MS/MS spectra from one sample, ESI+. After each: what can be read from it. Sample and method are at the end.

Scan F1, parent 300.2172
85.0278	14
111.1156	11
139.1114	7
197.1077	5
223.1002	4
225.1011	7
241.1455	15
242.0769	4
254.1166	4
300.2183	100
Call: Best ion formula, uncertain: C16H30NO4+. It comes off at 3.5 min.

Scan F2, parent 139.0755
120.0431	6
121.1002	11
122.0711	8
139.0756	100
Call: C8H11O2+; most likely C8H10O2 as [M+H]+. No structure assigned. It comes off at 3.5 min.

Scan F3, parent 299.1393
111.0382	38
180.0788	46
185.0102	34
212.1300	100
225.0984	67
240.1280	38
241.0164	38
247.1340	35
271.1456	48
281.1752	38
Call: No formula scored well. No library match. It comes off at 3.6 min.

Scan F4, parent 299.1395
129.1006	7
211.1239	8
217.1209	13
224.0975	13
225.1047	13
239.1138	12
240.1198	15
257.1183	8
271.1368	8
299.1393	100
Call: Best ion formula, uncertain: C17H19N2O3+. A better scan would help confirm this. It comes off at 3.6 min.

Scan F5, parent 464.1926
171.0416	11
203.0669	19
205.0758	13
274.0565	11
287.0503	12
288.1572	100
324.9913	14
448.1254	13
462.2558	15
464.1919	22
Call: Best ion formula, uncertain: C23H30NO9+. A better scan would help confirm this. It comes off at 3.6 min.

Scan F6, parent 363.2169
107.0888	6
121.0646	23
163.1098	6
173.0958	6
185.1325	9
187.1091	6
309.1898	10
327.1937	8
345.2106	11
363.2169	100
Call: [M+H]+ of C21H30O5; a weak lead is Hydrocortisone, CC12CCC(=O)C=C1CCC1C2C(O)CC2(C)C1CCC2(O)C(=O)CO or something close to it. It comes off at 3.7 min.

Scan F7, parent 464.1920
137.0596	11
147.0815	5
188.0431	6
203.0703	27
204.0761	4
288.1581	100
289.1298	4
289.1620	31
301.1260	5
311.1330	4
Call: Best ion formula, uncertain: C23H30NO9+. A better scan would help confirm this. Confidence 0.85. It comes off at 3.8 min.
Annotated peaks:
  137.0596 C8H9O2+
  203.0703 C12H11O3+
  288.1581 C17H22NO3+
  311.1330 C12H23O9+

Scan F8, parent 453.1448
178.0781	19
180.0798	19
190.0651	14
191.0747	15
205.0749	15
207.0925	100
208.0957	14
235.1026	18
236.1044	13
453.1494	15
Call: C22H22ClN6O3+; most likely C22H21ClN6O3 as [M+H]+. No structure assigned. A better scan would help confirm this. Confidence 0.87. It comes off at 3.8 min.
Annotated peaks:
  178.0781 C14H10+•
  180.0798 C13H10N+
  190.0651 C14H8N+
  205.0749 C14H9N2+
  207.0925 C13H16Cl+

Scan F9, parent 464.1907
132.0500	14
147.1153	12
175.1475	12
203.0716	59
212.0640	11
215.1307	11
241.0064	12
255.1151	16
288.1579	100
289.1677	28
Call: Best ion formula, uncertain: C23H30NO9+. A better scan would help confirm this. It comes off at 3.8 min.

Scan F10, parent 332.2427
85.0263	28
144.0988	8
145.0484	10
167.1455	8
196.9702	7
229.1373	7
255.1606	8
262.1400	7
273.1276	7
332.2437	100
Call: Best ion formula, uncertain: C17H34NO5+. A better scan would help confirm this. It comes off at 3.8 min.

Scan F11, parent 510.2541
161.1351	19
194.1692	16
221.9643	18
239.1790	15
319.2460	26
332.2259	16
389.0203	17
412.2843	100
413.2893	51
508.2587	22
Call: Best ion formula, uncertain: C26H40NO7S+. A better scan would help confirm this. Confidence 0.63. It comes off at 3.8 min.
Annotated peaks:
  161.1351 C9H21S+
  239.1790 C18H23+
  319.2460 C21H35S+
  332.2259 C17H34NO3S+
  412.2843 C26H38NO3+

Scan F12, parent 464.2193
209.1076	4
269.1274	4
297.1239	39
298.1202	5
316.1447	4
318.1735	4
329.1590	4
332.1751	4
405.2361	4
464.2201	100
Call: Best ion formula, uncertain: C26H30N3O5+. A better scan would help confirm this. Confidence 0.75. It comes off at 3.8 min.
Annotated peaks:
  209.1076 C14H13N2+
  269.1274 C16H17N2O2+
  297.1239 C17H17N2O3+
  298.1202 C18H18O4+•
  316.1447 C20H18N3O+
  332.1751 C21H22N3O+
  464.2201 C26H30N3O5+ (precursor)

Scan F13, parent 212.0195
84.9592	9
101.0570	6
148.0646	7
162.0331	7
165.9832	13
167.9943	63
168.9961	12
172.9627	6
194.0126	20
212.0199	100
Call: Ion formula C9H10NOS2+; adduct and structure open. A better scan would help confirm this. It comes off at 3.9 min.

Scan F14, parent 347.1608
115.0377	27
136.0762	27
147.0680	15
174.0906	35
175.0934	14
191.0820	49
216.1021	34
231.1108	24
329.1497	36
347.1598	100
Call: C18H23N2O5+; most likely C18H22N2O5 as [M+H]+. No structure assigned. Confidence 0.81. It comes off at 3.9 min.
Annotated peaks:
  136.0762 C8H10NO+
  147.0680 C9H9NO+•
  174.0906 C11H12NO+
  191.0820 C10H11N2O2+
  216.1021 C13H14NO2+
  329.1497 C18H21N2O4+
  347.1598 C18H23N2O5+ (precursor)

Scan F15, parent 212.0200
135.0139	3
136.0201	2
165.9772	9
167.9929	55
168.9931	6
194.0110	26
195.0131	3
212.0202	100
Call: [M+H]+ of C9H9NOS2; best candidate, uncertain: 2-(1,3-benzothiazol-2-ylsulfanyl)ethanol, OCCSc1nc2ccccc2s1. Class: Benzothiazoles. A better scan would help confirm this. Confidence 0.56. It comes off at 3.9 min.
Structure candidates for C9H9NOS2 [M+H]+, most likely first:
  0.56 2-(1,3-benzothiazol-2-ylsulfanyl)ethanol, OCCSc1nc2ccccc2s1
  0.44 not listed
Annotated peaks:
  165.9772 C7H4NS2+
  167.9929 C7H6NS2+
  212.0202 C9H10NOS2+ (precursor)

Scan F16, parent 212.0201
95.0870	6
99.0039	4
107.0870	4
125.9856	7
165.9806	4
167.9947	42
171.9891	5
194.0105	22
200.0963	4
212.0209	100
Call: Ion formula C9H10NOS2+; adduct and structure open. A better scan would help confirm this. It comes off at 3.9 min.

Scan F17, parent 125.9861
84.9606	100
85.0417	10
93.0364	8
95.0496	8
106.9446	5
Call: Likely inorganic or metal-containing ion. A better scan would help confirm this. Confidence 0.66. It comes off at 4.0 min.

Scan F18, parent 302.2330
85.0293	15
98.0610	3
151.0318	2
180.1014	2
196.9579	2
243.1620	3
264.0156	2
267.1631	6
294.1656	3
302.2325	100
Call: Ion formula C16H32NO4+; adduct and structure open. A better scan would help confirm this. It comes off at 4.0 min.

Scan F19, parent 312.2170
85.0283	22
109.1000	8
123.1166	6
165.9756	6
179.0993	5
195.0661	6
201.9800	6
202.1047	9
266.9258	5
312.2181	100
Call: Ion formula C17H30NO4+; adduct and structure open. It comes off at 4.0 min.

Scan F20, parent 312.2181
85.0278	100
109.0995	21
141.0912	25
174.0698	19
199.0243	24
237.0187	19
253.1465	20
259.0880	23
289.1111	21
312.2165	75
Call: Ion formula C17H30NO4+; adduct and structure open. A better scan would help confirm this. Much of the strong signal is not assigned to this ion. It comes off at 4.0 min.

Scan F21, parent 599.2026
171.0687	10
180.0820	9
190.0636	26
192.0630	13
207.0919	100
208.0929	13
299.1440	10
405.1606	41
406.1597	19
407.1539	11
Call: [M+H]+ of C28H31ClN6O7, probably losartan n2-glucuronide, CCCCc1nc(Cl)c(CO)n1Cc1ccc(-c2ccccc2-c2nnn(C3OC(C(=O)O)C(O)C(O)C3O)n2)cc1. Confidence 0.71. It comes off at 4.0 min.
Structure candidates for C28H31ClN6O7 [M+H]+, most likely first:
  0.71 losartan n2-glucuronide, CCCCc1nc(Cl)c(CO)n1Cc1ccc(-c2ccccc2-c2nnn(C3OC(C(=O)O)C(O)C(O)C3O)n2)cc1
  0.29 not listed
Annotated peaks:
  171.0687 C8H12ClN2+
  190.0636 C8H13ClNO2+
  207.0919 C14H11N2+
  406.1597 C19H24N3O7+

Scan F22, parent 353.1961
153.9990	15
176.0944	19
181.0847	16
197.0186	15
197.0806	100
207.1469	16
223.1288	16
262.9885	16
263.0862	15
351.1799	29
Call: Best ion formula, uncertain: C19H29O6+. A better scan would help confirm this. Much of the strong signal is not assigned to this ion. It comes off at 4.0 min.

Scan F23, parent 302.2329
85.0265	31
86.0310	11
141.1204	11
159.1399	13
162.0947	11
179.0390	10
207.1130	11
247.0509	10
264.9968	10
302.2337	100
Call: Best ion formula, uncertain: C16H32NO4+. It comes off at 4.1 min.

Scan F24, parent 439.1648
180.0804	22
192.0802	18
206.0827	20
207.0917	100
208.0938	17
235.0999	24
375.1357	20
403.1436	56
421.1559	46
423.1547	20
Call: C22H24ClN6O2+; most likely C22H23ClN6O2 as [M+H]+. No structure assigned. Confidence 0.96. It comes off at 4.1 min.
Structure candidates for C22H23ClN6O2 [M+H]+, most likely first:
  0.19 CC(O)CCc1nc(Cl)c(CO)n1Cc1ccc(-c2ccccc2-c2nn[nH]n2)cc1
  0.15 CCCC(O)c1nc(Cl)c(CO)n1Cc1ccc(-c2ccccc2-c2nn[nH]n2)cc1
  0.66 not listed
Annotated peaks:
  180.0804 C13H10N+
  192.0802 C14H10N+
  206.0827 C14H10N2+•
  207.0917 C14H11N2+
  235.0999 C13H16ClN2+
  403.1436 C22H20ClN6+

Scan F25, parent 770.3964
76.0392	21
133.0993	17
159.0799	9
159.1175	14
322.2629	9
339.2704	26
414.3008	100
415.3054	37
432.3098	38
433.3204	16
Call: Best ion formula, uncertain: C38H60NO15+. Class: Steroids and steroid derivatives. Confidence 0.90. It comes off at 4.1 min.
Annotated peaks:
  76.0392 C2H6NO2+
  159.0799 C11H11O+
  159.1175 C12H15+
  414.3008 C26H40NO3+
  432.3098 C26H42NO4+

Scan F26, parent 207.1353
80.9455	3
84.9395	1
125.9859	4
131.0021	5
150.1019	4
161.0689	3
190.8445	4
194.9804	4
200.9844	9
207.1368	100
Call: Best ion formula, uncertain: C11H20NaO2+. Another ion of the same compound would help confirm this. It comes off at 4.1 min.

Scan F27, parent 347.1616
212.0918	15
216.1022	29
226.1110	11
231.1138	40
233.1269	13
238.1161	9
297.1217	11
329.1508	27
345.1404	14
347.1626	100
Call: Neutral losses: H2O to 329.1508. No formula scored well. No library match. It comes off at 4.1 min.

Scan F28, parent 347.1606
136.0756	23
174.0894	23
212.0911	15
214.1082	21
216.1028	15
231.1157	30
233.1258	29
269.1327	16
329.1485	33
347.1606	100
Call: Best ion formula, uncertain: C18H23N2O5+. It comes off at 4.1 min.

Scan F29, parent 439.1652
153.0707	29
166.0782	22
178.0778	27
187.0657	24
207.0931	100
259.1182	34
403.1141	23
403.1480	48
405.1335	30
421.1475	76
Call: C22H24ClN6O2+; most likely C22H23ClN6O2 as [M+H]+. No structure assigned. It comes off at 4.1 min.

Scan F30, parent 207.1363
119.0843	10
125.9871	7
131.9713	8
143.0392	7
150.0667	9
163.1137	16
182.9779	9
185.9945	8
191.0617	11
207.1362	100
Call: Best ion formula, uncertain: C11H20NaO2+. Another ion of the same compound would help confirm this. It comes off at 4.1 min.

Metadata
Organism: Homo sapiens
MS platform: maXis 4G
Preparation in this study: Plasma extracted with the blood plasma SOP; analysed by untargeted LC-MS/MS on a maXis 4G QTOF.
Clinical group: liver cirrhosis
Material: blood plasma
Dataset: Nobel twin study blood plasma
MassIVE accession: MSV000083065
